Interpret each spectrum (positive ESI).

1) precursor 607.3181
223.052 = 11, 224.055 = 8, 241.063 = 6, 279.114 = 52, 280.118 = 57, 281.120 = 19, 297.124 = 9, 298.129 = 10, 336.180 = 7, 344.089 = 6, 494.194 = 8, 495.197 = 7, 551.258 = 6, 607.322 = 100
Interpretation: Ion formula probably C33H51O6P2+. What was isolated is the M+2 isotope of that ion. RT 58.0 min.

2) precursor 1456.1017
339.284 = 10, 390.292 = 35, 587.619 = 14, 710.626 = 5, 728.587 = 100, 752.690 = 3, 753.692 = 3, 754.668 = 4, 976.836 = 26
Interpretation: Ion formula probably C82H157N2O14P2+. Another ion of the same compound would help confirm this. Some main peaks are unassigned, so the spectrum may be mixed. RT 58.0 min.

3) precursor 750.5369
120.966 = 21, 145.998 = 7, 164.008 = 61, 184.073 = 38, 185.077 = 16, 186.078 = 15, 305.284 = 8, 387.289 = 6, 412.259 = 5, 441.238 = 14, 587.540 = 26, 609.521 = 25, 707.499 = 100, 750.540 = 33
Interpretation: Ion formula probably C41H78NNaO7P+. A better scan would help confirm this. RT 58.0 min.
Fragment ions: 750.540: C41H78NNaO7P+ precursor | 707.499: C39H73NaO7P+ loss of C2H5N | 609.521: C39H70NaO3+ loss of C2H8NO4P | 587.540: C39H71O3+ loss of C2H7NNaO4P | 441.238: C21H39NaO6P+ | 412.259: C20H40NNaO4P+ | 387.289: C25H39O3+ | 305.284: C21H37O+ | 164.008: C2H8NNaO4P+ | 145.998: C2H6NNaO3P+

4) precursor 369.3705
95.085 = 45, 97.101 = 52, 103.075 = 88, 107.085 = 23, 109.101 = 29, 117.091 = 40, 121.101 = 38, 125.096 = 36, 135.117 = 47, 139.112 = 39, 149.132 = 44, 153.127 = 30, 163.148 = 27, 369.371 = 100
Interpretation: Ion formula probably C24H49O2+. RT 58.0 min.
Fragment ions: 369.371: C24H49O2+ precursor | 163.148: C12H19+ | 153.127: C10H17O+ | 149.132: C11H17+ | 139.112: C9H15O+ | 135.117: C10H15+ | 125.096: C8H13O+ | 121.101: C9H13+ | 117.091: C6H13O2+ | 109.101: C8H13+ | 107.085: C8H11+ | 103.075: C5H11O2+ | 97.101: C7H13+ | 95.085: C7H11+

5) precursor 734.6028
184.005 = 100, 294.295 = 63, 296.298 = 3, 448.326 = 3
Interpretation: Ion formula probably C41H85NO7P+. A better scan would help confirm this. Some main peaks are unassigned, so the spectrum may be mixed. RT 58.1 min.

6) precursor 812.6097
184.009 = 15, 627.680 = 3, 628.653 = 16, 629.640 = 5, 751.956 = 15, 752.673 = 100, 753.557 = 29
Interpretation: The ion is C46H87NO8P+. A better scan would help confirm this. Some main peaks are unassigned, so the spectrum may be mixed. RT 58.2 min.

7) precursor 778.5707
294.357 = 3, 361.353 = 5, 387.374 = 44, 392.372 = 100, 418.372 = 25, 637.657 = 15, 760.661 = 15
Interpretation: The ion is C45H81NO7P+. A better scan would help confirm this. Some main peaks are unassigned, so the spectrum may be mixed. RT 58.3 min.

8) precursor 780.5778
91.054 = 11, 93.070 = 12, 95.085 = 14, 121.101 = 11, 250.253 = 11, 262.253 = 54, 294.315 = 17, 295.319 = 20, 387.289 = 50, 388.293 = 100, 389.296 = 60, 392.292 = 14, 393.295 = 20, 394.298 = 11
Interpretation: Ion formula probably C45H81NO7P+. What was isolated is the M+2 isotope of that ion. RT 58.3 min.

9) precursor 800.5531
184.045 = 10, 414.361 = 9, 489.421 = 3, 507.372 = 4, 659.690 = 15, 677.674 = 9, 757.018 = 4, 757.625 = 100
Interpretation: Ion formula probably C45H80NNaO7P+. A better scan would help confirm this. Some main peaks are unassigned, so the spectrum may be mixed. RT 58.5 min.

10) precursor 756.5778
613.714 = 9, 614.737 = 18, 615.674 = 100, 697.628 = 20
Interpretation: Ion formula probably C43H81NO7P+. What was isolated is the M+2 isotope of that ion. RT 58.6 min.

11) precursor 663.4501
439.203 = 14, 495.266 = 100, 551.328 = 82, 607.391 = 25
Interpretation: Likely Tris(2,4-di-tert-butylphenyl)phosphate, CC(C)(C)c1ccc(OP(=O)(Oc2ccc(C(C)(C)C)cc2C(C)(C)C)Oc2ccc(C(C)(C)C)cc2C(C)(C)C)c(C(C)(C)C)c1 or a close isomer (C42H63O4P, [M+H]+). Likely class: Organic phosphoric acids and derivatives. RT 58.7 min.
Fragment ions: 607.391: C38H56O4P+ loss of C4H8 | 551.328: C34H48O4P+ loss of C8H16 | 495.266: C30H40O4P+ loss of C12H24 | 439.203: C26H32O4P+
Chance of each structure for C42H63O4P [M+H]+: Tris(2,4-di-tert-butylphenyl)phosphate, CC(C)(C)c1ccc(OP(=O)(Oc2ccc(C(C)(C)C)cc2C(C)(C)C)Oc2ccc(C(C)(C)C)cc2C(C)(C)C)c(C(C)(C)C)c1, p=40% | tris(3,5-ditert-butylphenyl) phosphate, CC(C)(C)c1cc(OP(=O)(Oc2cc(C(C)(C)C)cc(C(C)(C)C)c2)Oc2cc(C(C)(C)C)cc(C(C)(C)C)c2)cc(C(C)(C)C)c1, p=4% | not listed, p=56%

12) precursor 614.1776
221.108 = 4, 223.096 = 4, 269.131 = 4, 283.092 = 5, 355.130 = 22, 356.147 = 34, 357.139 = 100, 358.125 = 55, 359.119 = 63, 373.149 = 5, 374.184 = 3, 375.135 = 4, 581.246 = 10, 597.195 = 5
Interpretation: Formula candidates: C29H32N3O10S+ (score 0.11, explains 84%). RT 58.7 min.

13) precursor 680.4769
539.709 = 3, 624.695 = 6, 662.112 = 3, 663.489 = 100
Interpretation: Ion formula probably C42H67NO4P+. Another ion of the same compound would help confirm this. Some main peaks are unassigned, so the spectrum may be mixed. RT 58.7 min.

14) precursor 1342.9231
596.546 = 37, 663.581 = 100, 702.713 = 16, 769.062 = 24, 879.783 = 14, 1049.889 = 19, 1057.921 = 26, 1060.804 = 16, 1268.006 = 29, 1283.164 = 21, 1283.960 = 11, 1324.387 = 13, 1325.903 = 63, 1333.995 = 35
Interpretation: Ion formula probably C84H130NO8P2+. Another ion of the same compound would help confirm this. Some main peaks are unassigned, so the spectrum may be mixed. RT 58.7 min.

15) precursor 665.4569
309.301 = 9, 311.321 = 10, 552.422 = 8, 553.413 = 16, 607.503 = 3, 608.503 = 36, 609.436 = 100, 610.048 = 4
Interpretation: Ion formula probably C42H64O4P+. What was isolated is the M+2 isotope of that ion. RT 58.7 min.

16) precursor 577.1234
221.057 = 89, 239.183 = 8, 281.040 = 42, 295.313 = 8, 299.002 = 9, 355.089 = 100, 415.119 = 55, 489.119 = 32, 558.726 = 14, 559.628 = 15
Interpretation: Likely siloxane background ion. A better scan would help confirm this. RT 58.8 min.

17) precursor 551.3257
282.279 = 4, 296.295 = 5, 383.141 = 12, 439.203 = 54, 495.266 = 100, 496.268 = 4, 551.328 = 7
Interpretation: [M+H]+ of C34H47O4P; best candidate, uncertain: bis(2,4-ditert-butylphenyl) phenyl phosphate, CC(C)(C)c1ccc(OP(=O)(Oc2ccccc2)Oc2ccc(C(C)(C)C)cc2C(C)(C)C)c(C(C)(C)C)c1. RT 58.8 min.
Fragment ions: 551.328: C34H48O4P+ precursor | 495.266: C30H40O4P+ loss of C4H8 | 439.203: C26H32O4P+ loss of C8H16 | 383.141: C22H24O4P+ loss of C12H24
Chance of each structure for C34H47O4P [M+H]+: bis(2,4-ditert-butylphenyl) phenyl phosphate, CC(C)(C)c1ccc(OP(=O)(Oc2ccccc2)Oc2ccc(C(C)(C)C)cc2C(C)(C)C)c(C(C)(C)C)c1, p=53% | not listed, p=47%

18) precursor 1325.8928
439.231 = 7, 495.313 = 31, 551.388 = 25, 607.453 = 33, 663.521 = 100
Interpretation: The ion is C84H127O8P2+. Another ion of the same compound would help confirm this. Some main peaks are unassigned, so the spectrum may be mixed. RT 58.9 min.

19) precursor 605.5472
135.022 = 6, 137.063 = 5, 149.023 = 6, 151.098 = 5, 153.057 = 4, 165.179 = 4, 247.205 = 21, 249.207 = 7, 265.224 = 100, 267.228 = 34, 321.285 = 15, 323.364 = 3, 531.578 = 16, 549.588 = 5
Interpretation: The ion is C39H73O4+. A better scan would help confirm this. RT 58.9 min.

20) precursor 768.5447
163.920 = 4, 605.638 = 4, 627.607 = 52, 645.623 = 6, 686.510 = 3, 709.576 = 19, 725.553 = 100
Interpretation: The ion is C41H80NNaO8P+. A better scan would help confirm this. RT 58.9 min.

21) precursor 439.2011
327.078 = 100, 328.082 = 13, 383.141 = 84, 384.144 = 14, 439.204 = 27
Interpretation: Ion formula probably C26H32O4P+. May be an in-source fragment. RT 58.9 min.
Fragment ions: 439.204: C26H32O4P+ precursor | 383.141: C22H24O4P+ loss of C4H8 | 327.078: C18H16O4P+ loss of C8H16

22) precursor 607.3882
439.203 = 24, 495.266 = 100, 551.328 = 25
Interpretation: C38H56O4P+; most likely C38H55O4P as [M+H]+. No structure assigned. Likely class: Organic phosphoric acids and derivatives. RT 58.9 min.
Fragment ions: 551.328: C34H48O4P+ loss of C4H8 | 495.266: C30H40O4P+ loss of C8H16 | 439.203: C26H32O4P+ loss of C12H24
Chance of each structure for C38H55O4P [M+H]+: CC(C)(C)c1ccc(OP(=O)(Oc2ccc(C(C)(C)C)cc2C(C)(C)C)Oc2ccc(C(C)(C)C)cc2C(C)(C)C)cc1 (in silico), p=16% | (2-tert-butylphenyl) bis(2,4-ditert-butylphenyl) phosphate, CC(C)(C)c1ccc(OP(=O)(Oc2ccccc2C(C)(C)C)Oc2ccc(C(C)(C)C)cc2C(C)(C)C)c(C(C)(C)C)c1, p=4% | not listed, p=80%

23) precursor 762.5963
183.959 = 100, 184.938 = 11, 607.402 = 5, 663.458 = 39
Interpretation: C42H85NO8P+; most likely C42H85NO8P as [M]+. No structure assigned. Some main peaks are unassigned, so the spectrum may be mixed. RT 59.0 min.

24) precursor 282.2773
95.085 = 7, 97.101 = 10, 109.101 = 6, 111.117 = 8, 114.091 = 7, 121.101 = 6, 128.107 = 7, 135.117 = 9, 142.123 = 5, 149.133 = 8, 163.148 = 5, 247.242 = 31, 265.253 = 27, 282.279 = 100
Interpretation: Tentatively the lipid FA 18:1 amide (C18H35NO, [M+H]+). RT 59.0 min.
Fragment ions: 282.279: C18H36NO+ precursor | 265.253: C18H33O+ loss of NH3 | 247.242: C18H31+ loss of H2O + NH3 | 149.133: C11H17+ loss of C7H19NO | 142.123: C8H16NO+ loss of C10H20 | 135.117: C10H15+ loss of C8H21NO | 128.107: C7H14NO+ loss of C11H22 | 121.101: C9H13+ loss of C9H23NO | 114.091: C6H12NO+ loss of C12H24 | 111.117: C8H15+ loss of C10H21NO | 109.101: C8H13+ loss of C10H23NO | 97.101: C7H13+ loss of C11H23NO | 95.085: C7H11+ loss of C11H25NO

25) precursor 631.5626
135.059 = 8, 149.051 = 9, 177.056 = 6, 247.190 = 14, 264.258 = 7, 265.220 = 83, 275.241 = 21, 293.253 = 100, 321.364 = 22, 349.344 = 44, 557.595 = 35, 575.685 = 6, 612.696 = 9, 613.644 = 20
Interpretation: The ion is C41H75O4+. A better scan would help confirm this. Some main peaks are unassigned, so the spectrum may be mixed. RT 59.1 min.

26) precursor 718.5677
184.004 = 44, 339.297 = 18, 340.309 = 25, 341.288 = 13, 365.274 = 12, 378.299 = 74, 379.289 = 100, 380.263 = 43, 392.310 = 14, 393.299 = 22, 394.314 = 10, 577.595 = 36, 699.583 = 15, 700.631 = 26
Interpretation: Ion formula probably C40H81NO7P+. A better scan would help confirm this. RT 59.1 min.

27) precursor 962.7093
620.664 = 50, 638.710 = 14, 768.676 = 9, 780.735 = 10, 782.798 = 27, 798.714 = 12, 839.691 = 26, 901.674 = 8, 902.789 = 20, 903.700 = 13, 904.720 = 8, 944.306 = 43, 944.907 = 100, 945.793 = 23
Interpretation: Ion formula probably C52H100NO14+. A better scan would help confirm this. RT 59.2 min.

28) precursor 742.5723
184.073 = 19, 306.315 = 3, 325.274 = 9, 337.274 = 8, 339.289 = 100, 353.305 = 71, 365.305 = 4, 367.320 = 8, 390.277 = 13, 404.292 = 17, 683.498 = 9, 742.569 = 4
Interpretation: Ion formula probably C42H81NO7P+. RT 59.3 min.
Fragment ions: 742.569: C42H81NO7P+ precursor | 683.498: C39H72O7P+ loss of C3H9N | 404.292: C21H43NO4P+ | 390.277: C20H41NO4P+ | 367.320: C23H43O3+ | 365.305: C23H41O3+ | 353.305: C22H41O3+ | 339.289: C21H39O3+ | 337.274: C21H37O3+ | 325.274: C20H37O3+ | 184.073: C5H15NO4P+

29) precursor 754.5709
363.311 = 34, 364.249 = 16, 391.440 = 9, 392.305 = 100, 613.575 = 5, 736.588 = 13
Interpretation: Ion formula probably C43H81NO7P+. RT 59.4 min.
Fragment ions: 364.249: C21H34NO4+

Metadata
Species: Homo sapiens
MS platform: LTQ Orbitrap Velos
Study design: Human Calu-3 2B4 lung cells were mock-treated or infected with MERS-CoV variants (icMERS, RFP-reporter, and deletion mutants delta16, delta35, delta4b) and sampled over a time course. Lipid extracts were analysed to study the host lipidome response to infection.
Material: Calu-3 2B4 cells
Method: lipidomics, positive mode
Time: 12 hours
Treatment: MERS-CoV delta16 mutant infection
Study: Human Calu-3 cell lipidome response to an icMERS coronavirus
